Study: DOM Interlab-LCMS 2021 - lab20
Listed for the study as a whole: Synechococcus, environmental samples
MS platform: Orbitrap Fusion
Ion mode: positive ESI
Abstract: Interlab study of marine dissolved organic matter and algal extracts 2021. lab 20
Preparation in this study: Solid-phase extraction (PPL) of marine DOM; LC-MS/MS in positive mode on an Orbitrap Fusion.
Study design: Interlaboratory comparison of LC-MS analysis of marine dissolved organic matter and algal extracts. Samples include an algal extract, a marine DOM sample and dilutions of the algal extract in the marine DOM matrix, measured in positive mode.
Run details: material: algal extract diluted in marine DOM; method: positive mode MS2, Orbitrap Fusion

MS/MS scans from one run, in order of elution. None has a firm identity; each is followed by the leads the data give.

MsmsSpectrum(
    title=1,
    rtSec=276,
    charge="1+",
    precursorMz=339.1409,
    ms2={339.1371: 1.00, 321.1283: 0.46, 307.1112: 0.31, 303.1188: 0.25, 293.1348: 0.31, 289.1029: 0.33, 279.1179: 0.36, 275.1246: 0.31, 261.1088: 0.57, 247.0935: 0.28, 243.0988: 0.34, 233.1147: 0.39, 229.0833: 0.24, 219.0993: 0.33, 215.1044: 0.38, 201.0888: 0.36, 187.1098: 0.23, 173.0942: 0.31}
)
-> Precursor loses 2 H2O to 303.1188, CH2O2 to 293.1348, CH2O2 + H2O to 275.1246.

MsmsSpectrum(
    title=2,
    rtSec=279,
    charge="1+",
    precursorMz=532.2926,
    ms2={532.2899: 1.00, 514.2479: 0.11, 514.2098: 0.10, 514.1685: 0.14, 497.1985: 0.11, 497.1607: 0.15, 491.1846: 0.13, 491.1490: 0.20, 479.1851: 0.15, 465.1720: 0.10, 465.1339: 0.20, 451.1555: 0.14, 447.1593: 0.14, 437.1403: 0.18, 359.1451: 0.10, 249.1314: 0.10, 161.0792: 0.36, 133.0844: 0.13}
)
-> By mass alone: 161.0792 C7H13O4+, 133.0844 C6H13O3+. Possible markers: 133.0844 (polyethylene glycol unit).

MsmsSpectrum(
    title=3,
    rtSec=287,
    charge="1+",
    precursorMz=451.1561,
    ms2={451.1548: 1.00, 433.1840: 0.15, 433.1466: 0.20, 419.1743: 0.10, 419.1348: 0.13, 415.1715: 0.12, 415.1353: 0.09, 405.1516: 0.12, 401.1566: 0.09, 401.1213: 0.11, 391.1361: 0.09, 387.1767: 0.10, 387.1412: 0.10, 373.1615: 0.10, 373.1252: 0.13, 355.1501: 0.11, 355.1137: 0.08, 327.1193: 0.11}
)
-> Composition C22H27O10+; not identified further.

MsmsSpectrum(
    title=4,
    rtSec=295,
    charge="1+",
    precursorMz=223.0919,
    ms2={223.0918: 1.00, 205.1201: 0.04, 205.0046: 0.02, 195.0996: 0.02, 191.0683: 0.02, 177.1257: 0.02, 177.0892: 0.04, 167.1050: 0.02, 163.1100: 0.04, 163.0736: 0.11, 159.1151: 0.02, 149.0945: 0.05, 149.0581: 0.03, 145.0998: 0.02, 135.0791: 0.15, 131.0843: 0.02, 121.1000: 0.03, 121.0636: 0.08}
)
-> Likely formula C10H16O4 ([M+Na]+, ion C10H16NaO4+).
Structure candidates for C10H16O4 [M+Na]+, most likely first: Camphoric acid, CC1(C(=O)O)CCC(C(=O)O)C1(C)C, p=9% | something else, p=91%
Annotated peaks: 223.0918: C10H16NaO4+ (precursor) | 163.0736: C10H11O2+ loss of H5NaO2 | 149.0945: C10H13O+ loss of H3NaO3 | 149.0581: C9H9O2+ loss of CH7NaO2 | 135.0791: C9H11O+ loss of CH5NaO3 | 131.0843: C10H11+ loss of H5NaO4 | 121.1000: C9H13+ loss of CH3NaO4 | 121.0636: C8H9O+ loss of C2H7NaO3

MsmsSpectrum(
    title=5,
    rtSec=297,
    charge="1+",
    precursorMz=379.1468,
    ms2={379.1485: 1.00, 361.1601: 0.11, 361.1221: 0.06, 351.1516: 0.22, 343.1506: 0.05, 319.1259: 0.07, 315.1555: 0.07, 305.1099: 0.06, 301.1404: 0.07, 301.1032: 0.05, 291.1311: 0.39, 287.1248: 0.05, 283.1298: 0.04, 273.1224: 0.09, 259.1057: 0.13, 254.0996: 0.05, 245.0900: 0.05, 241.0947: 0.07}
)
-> Ranked ion formulas (unconfirmed): C18H23N2O7+, score 0.36. Precursor loses CO to 351.1516, C2H4O2 to 319.1259.

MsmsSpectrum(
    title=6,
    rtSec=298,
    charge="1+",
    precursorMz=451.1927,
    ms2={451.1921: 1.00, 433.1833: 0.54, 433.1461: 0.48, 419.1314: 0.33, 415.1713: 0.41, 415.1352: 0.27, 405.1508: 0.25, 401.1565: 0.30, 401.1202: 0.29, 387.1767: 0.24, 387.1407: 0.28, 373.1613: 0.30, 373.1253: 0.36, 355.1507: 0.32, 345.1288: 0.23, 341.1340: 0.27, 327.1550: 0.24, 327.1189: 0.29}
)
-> Likely formula C23H30O9 ([M+H]+, ion C23H31O9+).
Annotated peaks: 451.1921: C23H31O9+ (precursor) | 415.1713: C23H27O7+ loss of 2 H2O | 405.1508: C21H25O8+ loss of C2H6O | 387.1767: C22H27O6+ loss of CH2O2 + H2O | 387.1407: C21H23O7+ loss of C2H8O2 | 373.1613: C21H25O6+ loss of C2H6O3 | 373.1253: C20H21O7+ loss of C3H10O2 | 355.1507: C21H23O5+ loss of C2H8O4 | 345.1288: C19H21O6+ loss of C4H10O3 | 341.1340: C20H21O5+ loss of C3H10O4 | 327.1550: C20H23O4+ loss of C3H8O5

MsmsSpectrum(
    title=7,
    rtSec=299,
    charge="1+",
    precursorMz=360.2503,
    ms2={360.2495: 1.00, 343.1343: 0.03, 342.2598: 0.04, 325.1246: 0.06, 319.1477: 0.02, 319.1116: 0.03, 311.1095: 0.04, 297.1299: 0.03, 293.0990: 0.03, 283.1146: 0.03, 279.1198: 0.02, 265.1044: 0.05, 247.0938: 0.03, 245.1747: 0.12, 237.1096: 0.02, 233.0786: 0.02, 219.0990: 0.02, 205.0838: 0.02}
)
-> Best ion formula, uncertain: C22H34NO3+.

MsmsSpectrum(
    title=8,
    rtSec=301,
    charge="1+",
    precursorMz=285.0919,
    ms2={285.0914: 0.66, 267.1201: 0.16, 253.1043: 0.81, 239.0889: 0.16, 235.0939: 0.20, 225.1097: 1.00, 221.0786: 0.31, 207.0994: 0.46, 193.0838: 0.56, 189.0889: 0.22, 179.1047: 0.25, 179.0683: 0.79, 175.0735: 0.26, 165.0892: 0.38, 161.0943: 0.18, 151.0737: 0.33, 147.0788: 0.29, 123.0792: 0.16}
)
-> By mass alone: 123.0792 C8H11O+.

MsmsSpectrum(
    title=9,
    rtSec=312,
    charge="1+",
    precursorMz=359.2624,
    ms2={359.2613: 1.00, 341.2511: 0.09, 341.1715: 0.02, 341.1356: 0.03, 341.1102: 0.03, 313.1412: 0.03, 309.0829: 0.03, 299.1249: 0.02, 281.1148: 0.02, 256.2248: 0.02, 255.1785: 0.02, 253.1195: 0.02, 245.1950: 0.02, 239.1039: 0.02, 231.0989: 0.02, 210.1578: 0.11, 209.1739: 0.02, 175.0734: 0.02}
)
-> Ranked ion formulas (unconfirmed): C17H35N4O4+, score 0.51. If right, neutral C17H34N4O4, [M+H]+. Assuming C17H35N4O4+: fragment formulas: 341.2511 C17H33N4O3+, 256.2248 C15H30NO2+, 255.1785 C12H23N4O2+, 245.1950 C11H25N4O2+, 210.1578 C11H20N3O+, 209.1739 C11H21N4+, 175.0734 C11H11O2+. Precursor loses H2O to 341.2511.

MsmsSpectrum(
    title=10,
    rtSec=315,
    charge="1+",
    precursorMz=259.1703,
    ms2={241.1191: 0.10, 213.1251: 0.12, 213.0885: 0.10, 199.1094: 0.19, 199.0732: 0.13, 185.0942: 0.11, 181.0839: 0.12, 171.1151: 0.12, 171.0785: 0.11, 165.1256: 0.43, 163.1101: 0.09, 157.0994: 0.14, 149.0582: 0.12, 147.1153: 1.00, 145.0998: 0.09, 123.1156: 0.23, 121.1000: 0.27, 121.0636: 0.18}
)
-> Ranked ion formulas (unconfirmed): C14H27O2S+, score 0.23. By mass alone: 123.1156 C9H15+.

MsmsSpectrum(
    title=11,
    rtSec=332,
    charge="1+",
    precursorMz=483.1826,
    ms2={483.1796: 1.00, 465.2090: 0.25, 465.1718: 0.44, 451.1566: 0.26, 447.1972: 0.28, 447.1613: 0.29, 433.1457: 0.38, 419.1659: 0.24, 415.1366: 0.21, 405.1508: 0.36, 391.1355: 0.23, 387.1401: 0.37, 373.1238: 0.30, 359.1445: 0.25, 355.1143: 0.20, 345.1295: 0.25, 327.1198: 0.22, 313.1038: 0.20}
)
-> Likely formula C23H30O11 ([M+H]+, ion C23H31O11+).
Annotated peaks: 483.1796: C23H31O11+ (precursor) | 465.1718: C23H29O10+ loss of H2O | 447.1613: C23H27O9+ loss of 2 H2O | 433.1457: C22H25O9+ loss of CH6O2 | 419.1659: C22H27O8+ loss of CH2O2 + H2O | 405.1508: C21H25O8+ loss of C2H6O3 | 391.1355: C20H23O8+ loss of C3H8O3 | 387.1401: C21H23O7+ loss of C2H8O4 | 373.1238: C20H21O7+ loss of C3H10O4 | 359.1445: C20H23O6+ loss of C3H8O5 | 355.1143: C20H19O6+ loss of C3H12O5 | 345.1295: C19H21O6+ loss of C4H10O5

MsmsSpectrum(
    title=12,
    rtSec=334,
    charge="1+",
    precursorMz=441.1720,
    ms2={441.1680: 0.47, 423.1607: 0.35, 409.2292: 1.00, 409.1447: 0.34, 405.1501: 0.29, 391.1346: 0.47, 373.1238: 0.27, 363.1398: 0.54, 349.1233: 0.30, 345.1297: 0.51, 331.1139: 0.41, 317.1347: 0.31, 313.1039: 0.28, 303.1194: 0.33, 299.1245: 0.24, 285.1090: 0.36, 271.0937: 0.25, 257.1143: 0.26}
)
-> Likely formula C21H28O10 ([M+H]+, ion C21H29O10+).
Annotated peaks: 441.1680: C21H29O10+ (precursor) | 423.1607: C21H27O9+ loss of H2O | 409.1447: C20H25O9+ loss of CH4O | 405.1501: C21H25O8+ loss of 2 H2O | 391.1346: C20H23O8+ loss of CH6O2 | 373.1238: C20H21O7+ loss of CH8O3 | 363.1398: C19H23O7+ loss of C2H6O3 | 345.1297: C19H21O6+ loss of C2H8O4 | 331.1139: C18H19O6+ loss of C3H10O4 | 317.1347: C18H21O5+ loss of C3H8O5 | 313.1039: C18H17O5+ loss of C3H12O5 | 303.1194: C17H19O5+ loss of C4H10O5 | 299.1245: C18H19O4+ loss of C3H10O6 | 257.1143: C16H17O3+ loss of C5H12O7

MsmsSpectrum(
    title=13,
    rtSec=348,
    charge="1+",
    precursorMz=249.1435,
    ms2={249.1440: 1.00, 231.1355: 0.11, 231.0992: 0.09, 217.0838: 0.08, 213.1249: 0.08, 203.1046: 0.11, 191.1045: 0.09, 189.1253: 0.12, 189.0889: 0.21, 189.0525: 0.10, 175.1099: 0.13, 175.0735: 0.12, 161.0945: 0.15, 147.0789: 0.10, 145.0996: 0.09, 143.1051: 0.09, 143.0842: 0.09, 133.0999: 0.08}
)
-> Best ion formula, uncertain: C13H22NaO3+. Another ion of the same compound would help confirm this.

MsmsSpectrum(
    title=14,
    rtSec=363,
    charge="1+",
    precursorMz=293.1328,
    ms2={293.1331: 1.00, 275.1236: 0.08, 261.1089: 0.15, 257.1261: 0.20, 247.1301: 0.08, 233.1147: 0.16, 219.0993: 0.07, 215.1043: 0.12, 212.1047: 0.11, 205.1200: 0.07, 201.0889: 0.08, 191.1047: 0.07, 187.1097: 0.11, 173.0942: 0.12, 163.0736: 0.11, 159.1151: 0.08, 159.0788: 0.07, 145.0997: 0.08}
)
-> Likely metal adduct ion.

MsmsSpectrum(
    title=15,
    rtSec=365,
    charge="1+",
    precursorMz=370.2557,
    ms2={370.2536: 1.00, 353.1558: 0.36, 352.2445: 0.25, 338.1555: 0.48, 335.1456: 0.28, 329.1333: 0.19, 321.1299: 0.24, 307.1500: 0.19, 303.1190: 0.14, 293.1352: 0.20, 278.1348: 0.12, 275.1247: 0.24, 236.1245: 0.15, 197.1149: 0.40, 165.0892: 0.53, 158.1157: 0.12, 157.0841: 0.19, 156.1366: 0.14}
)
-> Composition C20H36NO5+; not identified further. Some main peaks are unassigned, so the spectrum may be mixed.

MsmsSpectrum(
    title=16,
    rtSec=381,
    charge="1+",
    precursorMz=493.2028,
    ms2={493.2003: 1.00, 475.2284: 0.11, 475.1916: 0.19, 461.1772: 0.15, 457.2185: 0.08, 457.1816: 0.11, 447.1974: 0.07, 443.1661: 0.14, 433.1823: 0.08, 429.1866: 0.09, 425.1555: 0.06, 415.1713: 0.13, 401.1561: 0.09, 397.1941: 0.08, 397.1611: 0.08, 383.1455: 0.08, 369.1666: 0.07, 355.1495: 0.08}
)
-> Best ion formula, uncertain: C25H33O10+.
Annotated peaks: 493.2003: C25H33O10+ (precursor) | 475.1916: C25H31O9+ loss of H2O | 457.1816: C25H29O8+ loss of 2 H2O | 447.1974: C24H31O8+ loss of CH2O2 | 443.1661: C24H27O8+ loss of CH6O2 | 433.1823: C23H29O8+ loss of C2H4O2 | 429.1866: C24H29O7+ loss of CH2O2 + H2O | 425.1555: C24H25O7+ loss of CH8O3 | 415.1713: C23H27O7+ loss of C2H6O3 | 401.1561: C22H25O7+ loss of C3H8O3 | 397.1611: C23H25O6+ loss of C2H8O4 | 383.1455: C22H23O6+ loss of C3H10O4 | 369.1666: C22H25O5+ loss of C3H8O5 | 355.1495: C21H23O5+ loss of C4H10O5

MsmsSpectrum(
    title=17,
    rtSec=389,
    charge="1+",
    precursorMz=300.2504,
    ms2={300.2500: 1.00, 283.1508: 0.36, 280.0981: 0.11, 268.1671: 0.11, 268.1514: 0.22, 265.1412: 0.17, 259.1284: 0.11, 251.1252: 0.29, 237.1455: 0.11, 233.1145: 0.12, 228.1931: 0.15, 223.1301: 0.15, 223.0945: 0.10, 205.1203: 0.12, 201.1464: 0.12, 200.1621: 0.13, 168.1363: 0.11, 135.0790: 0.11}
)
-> Best ion formula, uncertain: C17H34NO3+. This scan alone may not settle the call.

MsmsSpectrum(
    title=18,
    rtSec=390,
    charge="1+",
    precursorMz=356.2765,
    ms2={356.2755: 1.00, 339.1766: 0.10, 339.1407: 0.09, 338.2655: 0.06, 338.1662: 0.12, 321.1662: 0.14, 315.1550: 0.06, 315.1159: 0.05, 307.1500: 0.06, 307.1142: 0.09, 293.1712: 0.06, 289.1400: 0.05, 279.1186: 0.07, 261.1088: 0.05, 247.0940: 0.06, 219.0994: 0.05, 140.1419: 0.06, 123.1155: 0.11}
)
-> Best ion formula, uncertain: C20H38NO4+. The call may need more than this one scan.

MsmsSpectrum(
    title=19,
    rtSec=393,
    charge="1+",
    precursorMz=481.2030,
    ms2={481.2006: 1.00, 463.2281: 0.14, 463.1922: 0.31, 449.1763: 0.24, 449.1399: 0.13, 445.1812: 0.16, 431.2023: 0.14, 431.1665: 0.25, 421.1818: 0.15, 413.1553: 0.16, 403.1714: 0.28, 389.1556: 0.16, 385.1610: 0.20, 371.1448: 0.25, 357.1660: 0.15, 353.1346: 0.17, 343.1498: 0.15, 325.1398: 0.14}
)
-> Likely formula C24H32O10 ([M+H]+, ion C24H33O10+).
Annotated peaks: 481.2006: C24H33O10+ (precursor) | 463.1922: C24H31O9+ loss of H2O | 449.1763: C23H29O9+ loss of CH4O | 445.1812: C24H29O8+ loss of 2 H2O | 431.1665: C23H27O8+ loss of CH6O2 | 421.1818: C22H29O8+ loss of C2H4O2 | 413.1553: C23H25O7+ loss of CH8O3 | 403.1714: C22H27O7+ loss of C2H6O3 | 389.1556: C21H25O7+ loss of C3H8O3 | 385.1610: C22H25O6+ loss of C2H8O4 | 371.1448: C21H23O6+ loss of C3H10O4 | 357.1660: C21H25O5+ loss of C3H8O5 | 353.1346: C21H21O5+ loss of C3H12O5 | 343.1498: C20H23O5+ loss of C4H10O5

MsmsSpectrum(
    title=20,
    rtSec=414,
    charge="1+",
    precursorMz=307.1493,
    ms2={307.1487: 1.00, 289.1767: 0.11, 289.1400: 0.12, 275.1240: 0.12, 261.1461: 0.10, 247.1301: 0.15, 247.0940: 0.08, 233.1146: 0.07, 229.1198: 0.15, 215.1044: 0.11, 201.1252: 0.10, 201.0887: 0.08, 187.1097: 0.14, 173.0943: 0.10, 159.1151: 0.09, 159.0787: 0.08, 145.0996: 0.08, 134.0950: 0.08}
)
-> Best ion formula, uncertain: C15H24NaO5+. Another ion of the same compound would help confirm this.
Annotated peaks: 307.1487: C15H24NaO5+ (precursor) | 247.1301: C15H19O3+ loss of H5NaO2 | 233.1146: C14H17O3+ loss of CH7NaO2 | 229.1198: C15H17O2+ loss of H7NaO3 | 215.1044: C14H15O2+ loss of CH9NaO3 | 201.1252: C14H17O+ loss of CH7NaO4 | 201.0887: C13H13O2+ loss of C2H11NaO3 | 187.1097: C13H15O+ loss of C2H9NaO4 | 173.0943: C12H13O+ loss of C3H11NaO4 | 159.1151: C12H15+ loss of C3H9NaO5 | 159.0787: C11H11O+ loss of C4H13NaO4 | 145.0996: C11H13+ loss of C4H11NaO5

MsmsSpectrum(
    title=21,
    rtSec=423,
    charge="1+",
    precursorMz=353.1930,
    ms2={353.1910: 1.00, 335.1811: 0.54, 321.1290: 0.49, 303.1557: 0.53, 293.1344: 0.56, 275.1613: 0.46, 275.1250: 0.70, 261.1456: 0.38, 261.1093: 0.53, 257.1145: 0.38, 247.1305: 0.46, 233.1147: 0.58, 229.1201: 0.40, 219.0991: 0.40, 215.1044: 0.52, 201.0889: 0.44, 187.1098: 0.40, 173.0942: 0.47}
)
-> Likely formula C19H28O6 ([M+H]+, ion C19H29O6+).
Annotated peaks: 353.1910: C19H29O6+ (precursor) | 335.1811: C19H27O5+ loss of H2O | 303.1557: C18H23O4+ loss of CH6O2 | 293.1344: C16H21O5+ loss of C3H8O | 275.1613: C17H23O3+ loss of C2H6O3 | 275.1250: C16H19O4+ loss of C3H10O2 | 261.1456: C16H21O3+ loss of C3H8O3 | 257.1145: C16H17O3+ loss of C3H12O3 | 247.1305: C15H19O3+ loss of C4H10O3 | 233.1147: C14H17O3+ loss of C5H12O3 | 219.0991: C13H15O3+ loss of C6H14O3 | 187.1098: C13H15O+ loss of C6H14O5 | 173.0942: C12H13O+ loss of C7H16O5

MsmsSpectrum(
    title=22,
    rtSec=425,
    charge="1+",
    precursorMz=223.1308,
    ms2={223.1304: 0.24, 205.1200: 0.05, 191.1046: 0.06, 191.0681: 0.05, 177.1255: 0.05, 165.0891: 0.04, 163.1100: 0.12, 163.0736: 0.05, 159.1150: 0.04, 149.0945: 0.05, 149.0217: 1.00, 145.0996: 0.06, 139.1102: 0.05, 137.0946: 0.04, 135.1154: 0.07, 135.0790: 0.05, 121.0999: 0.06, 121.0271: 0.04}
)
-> Likely formula C13H18O3 ([M+H]+, ion C13H19O3+). Some main peaks are unassigned, so the spectrum may be mixed.

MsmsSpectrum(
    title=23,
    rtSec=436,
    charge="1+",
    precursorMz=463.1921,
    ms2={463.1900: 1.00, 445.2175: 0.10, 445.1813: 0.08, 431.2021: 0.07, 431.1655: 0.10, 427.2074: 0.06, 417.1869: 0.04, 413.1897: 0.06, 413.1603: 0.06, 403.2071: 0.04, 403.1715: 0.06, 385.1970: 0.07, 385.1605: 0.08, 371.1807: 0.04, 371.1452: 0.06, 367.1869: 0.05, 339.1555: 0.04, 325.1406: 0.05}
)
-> Likely formula C24H30O9 ([M+H]+, ion C24H31O9+).
Annotated peaks: 463.1900: C24H31O9+ (precursor) | 445.1813: C24H29O8+ loss of H2O | 431.1655: C23H27O8+ loss of CH4O | 417.1869: C23H29O7+ loss of CH2O2 | 403.1715: C22H27O7+ loss of C2H4O2 | 385.1970: C23H29O5+ loss of CH2O4 | 385.1605: C22H25O6+ loss of C2H6O3 | 371.1807: C22H27O5+ loss of C2H4O4 | 371.1452: C21H23O6+ loss of C3H8O3 | 367.1869: C23H27O4+ loss of CH4O5 | 339.1555: C21H23O4+ loss of C3H8O5 | 325.1406: C20H21O4+ loss of C4H10O5

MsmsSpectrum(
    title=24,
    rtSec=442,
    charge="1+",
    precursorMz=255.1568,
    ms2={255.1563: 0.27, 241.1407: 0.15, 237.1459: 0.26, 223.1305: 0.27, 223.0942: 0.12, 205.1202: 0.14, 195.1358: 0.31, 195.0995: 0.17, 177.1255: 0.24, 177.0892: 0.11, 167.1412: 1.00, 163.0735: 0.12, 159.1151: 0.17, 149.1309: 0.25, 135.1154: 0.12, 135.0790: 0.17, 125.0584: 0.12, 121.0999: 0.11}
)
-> Composition C14H23O4+; not identified further. This scan alone may not settle the call.
Annotated peaks: 255.1563: C14H23O4+ (precursor) | 241.1407: C13H21O4+ loss of CH2 | 237.1459: C14H21O3+ loss of H2O | 223.1305: C13H19O3+ loss of CH4O | 205.1202: C13H17O2+ loss of CH6O2 | 195.1358: C12H19O2+ loss of C2H4O2 | 195.0995: C11H15O3+ loss of C3H8O | 177.1255: C12H17O+ loss of C2H6O3 | 177.0892: C11H13O2+ loss of C3H10O2 | 167.1412: C11H19O+ loss of C3H4O3 | 159.1151: C12H15+ loss of C2H8O4 | 149.1309: C11H17+ loss of C3H6O4 | 135.1154: C10H15+ loss of C4H8O4 | 135.0790: C9H11O+ loss of C5H12O3 | 125.0584: C7H9O2+ loss of C7H14O2 | 121.0999: C9H13+ loss of C5H10O4

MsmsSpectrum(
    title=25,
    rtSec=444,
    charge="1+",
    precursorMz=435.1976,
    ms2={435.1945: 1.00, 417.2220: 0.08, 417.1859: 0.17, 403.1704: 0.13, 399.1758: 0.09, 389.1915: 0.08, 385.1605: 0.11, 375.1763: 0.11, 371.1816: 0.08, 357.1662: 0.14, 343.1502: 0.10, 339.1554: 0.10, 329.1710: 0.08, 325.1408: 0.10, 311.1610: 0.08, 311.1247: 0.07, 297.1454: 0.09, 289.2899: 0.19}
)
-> Likely formula C23H30O8 ([M+H]+, ion C23H31O8+).
Annotated peaks: 435.1945: C23H31O8+ (precursor) | 417.1859: C23H29O7+ loss of H2O | 403.1704: C22H27O7+ loss of CH4O | 399.1758: C23H27O6+ loss of 2 H2O | 389.1915: C22H29O6+ loss of CH2O2 | 385.1605: C22H25O6+ loss of CH6O2 | 375.1763: C21H27O6+ loss of C2H4O2 | 371.1816: C22H27O5+ loss of CH2O2 + H2O | 357.1662: C21H25O5+ loss of C2H6O3 | 343.1502: C20H23O5+ loss of C3H8O3 | 339.1554: C21H23O4+ loss of C2H8O4 | 329.1710: C20H25O4+ loss of C3H6O4 | 325.1408: C20H21O4+ loss of C3H10O4 | 311.1610: C20H23O3+ loss of C3H8O5 | 297.1454: C19H21O3+ loss of C4H10O5
